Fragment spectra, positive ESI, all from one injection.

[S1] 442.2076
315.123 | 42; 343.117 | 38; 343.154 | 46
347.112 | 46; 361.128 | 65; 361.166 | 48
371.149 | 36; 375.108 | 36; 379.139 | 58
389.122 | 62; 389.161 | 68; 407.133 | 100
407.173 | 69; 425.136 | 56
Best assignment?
C21H32NO9+; most likely C21H28O9 as [M+NH4]+. No structure assigned. Retention 4.8 min.
Annotated peaks: 389.161: C21H25O7+ (2 H2O + NH3 lost); 379.139: C19H23O8+ (C2H9NO lost); 371.149: C21H23O6+ (H9NO3 lost); 361.166: C20H25O6+ (CH7NO3 lost); 361.128: C19H21O7+ (C2H11NO2 lost); 347.112: C18H19O7+ (C3H13NO2 lost); 343.154: C20H23O5+ (CH9NO4 lost); 343.117: C19H19O6+ (C2H13NO3 lost); 315.123: C18H19O5+

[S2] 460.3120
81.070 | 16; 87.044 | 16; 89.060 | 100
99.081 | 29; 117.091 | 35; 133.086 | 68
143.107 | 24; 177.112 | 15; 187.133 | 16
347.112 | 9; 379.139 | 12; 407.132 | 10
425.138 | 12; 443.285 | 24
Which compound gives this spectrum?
C20H46NO10+; most likely C20H42O10 as [M+NH4]+. No structure assigned. This scan alone may not settle the call. Retention 4.8 min.
Annotated peaks: 443.285: C20H43O10+ (NH3 lost); 187.133: C10H19O3+; 177.112: C8H17O4+; 143.107: C8H15O2+; 133.086: C6H13O3+; 117.091: C6H13O2+; 99.081: C6H11O+; 89.060: C4H9O2+; 87.044: C4H7O2+; 81.070: C6H9+

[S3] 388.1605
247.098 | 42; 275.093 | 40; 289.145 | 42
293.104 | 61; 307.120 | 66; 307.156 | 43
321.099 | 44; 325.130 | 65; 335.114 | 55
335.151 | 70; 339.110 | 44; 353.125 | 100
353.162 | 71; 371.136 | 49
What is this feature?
Best ion formula, uncertain: C17H26NO9+. Another ion of the same compound would help confirm this. Retention 4.9 min.

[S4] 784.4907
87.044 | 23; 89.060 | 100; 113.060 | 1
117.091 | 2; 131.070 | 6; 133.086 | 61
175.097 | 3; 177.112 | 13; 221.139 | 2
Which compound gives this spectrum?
Likely HO-PEG17-OH, OCCOCCOCCOCCOCCOCCOCCOCCOCCOCCOCCOCCOCCOCCOCCOCCOCCO (C34H70O18, [M+NH4]+). Retention 4.9 min.
Annotated peaks: 177.112: C8H17O4+ (*CCOCCOCCOCCO); 133.086: C6H13O3+ (*CCOCCOCCO); 131.070: C6H11O3+; 89.060: C4H9O2+ (*CCOCCO); 87.044: C4H7O2+
Structure candidates for C34H70O18 [M+NH4]+, most likely first: HO-PEG17-OH, OCCOCCOCCOCCOCCOCCOCCOCCOCCOCCOCCOCCOCCOCCOCCOCCOCCO (87%); not listed (13%)

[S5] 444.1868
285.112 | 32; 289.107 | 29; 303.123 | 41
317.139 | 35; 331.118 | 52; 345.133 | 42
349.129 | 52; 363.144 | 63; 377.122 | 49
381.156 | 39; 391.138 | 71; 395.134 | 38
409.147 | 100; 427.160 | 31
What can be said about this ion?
C20H30NO10+; most likely C20H26O10 as [M+NH4]+. No structure assigned. Retention 4.9 min.
Annotated peaks: 427.160: C20H27O10+ (NH3 lost); 395.134: C19H23O9+ (CH7NO lost); 391.138: C20H23O8+ (2 H2O + NH3 lost); 377.122: C19H21O8+ (CH9NO2 lost); 363.144: C19H23O7+ (CH7NO3 lost); 349.129: C18H21O7+ (C2H9NO3 lost); 345.133: C19H21O6+ (CH9NO4 lost); 331.118: C18H19O6+; 317.139: C18H21O5+; 303.123: C17H19O5+; 285.112: C17H17O4+

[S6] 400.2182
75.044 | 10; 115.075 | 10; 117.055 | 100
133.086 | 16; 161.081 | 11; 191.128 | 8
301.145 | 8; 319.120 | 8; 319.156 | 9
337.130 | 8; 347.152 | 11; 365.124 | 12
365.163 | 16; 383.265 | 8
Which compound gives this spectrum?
[M+NH4]+ of C16H30O10; a weak lead is COC(=O)COCCOCCOCCOCCOCCOCC(=O)OC or something close to it. Likely class: Carboxylic acids and derivatives. Retention 4.9 min.
Annotated peaks: 191.128: C9H19O4+; 161.081: C7H13O4+; 133.086: C6H13O3+; 117.055: C5H9O3+; 115.075: C6H11O2+; 75.044: C3H7O2+
Structure candidates for C16H30O10 [M+NH4]+, most likely first: COC(=O)COCCOCCOCCOCCOCCOCC(=O)OC (7%); O=C(O)CCOCCOCCOCCOCCOCCOCCC(=O)O (7%); not listed (86%)

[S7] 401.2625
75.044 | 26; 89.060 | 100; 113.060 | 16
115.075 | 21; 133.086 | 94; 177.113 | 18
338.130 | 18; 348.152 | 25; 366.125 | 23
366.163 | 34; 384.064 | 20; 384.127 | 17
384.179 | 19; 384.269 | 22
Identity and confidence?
By mass alone: 133.086 C6H13O3+, 115.075 C6H11O2+, 113.060 C6H9O2+, 89.060 C4H9O2+, 75.044 C3H7O2+. Retention 5.0 min.

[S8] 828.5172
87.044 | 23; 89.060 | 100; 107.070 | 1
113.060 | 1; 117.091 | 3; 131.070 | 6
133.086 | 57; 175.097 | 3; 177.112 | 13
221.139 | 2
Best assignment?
Likely OCCOCCOCCOCCOCCOCCOCCOCCOCCOCCOCCOCCOCCOCCOCCOCCOCCOCCO (C36H74O19, [M+NH4]+). Retention 5.0 min.
Annotated peaks: 177.112: C8H17O4+ (*CCOCCOCCOCCO); 133.086: C6H13O3+ (*CCOCCOCCO); 131.070: C6H11O3+; 89.060: C4H9O2+ (*CCOCCO); 87.044: C4H7O2+
Structure candidates for C36H74O19 [M+NH4]+, most likely first: OCCOCCOCCOCCOCCOCCOCCOCCOCCOCCOCCOCCOCCOCCOCCOCCOCCOCCO (70%); not listed (30%)

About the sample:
Source given for the study: Ocean Environmental Samples
Instrument: Q Exactive
Run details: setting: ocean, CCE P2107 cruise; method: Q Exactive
Study: 220420 CCEP2107JA EnvMetabOrbi
Tags: Ocean
Repository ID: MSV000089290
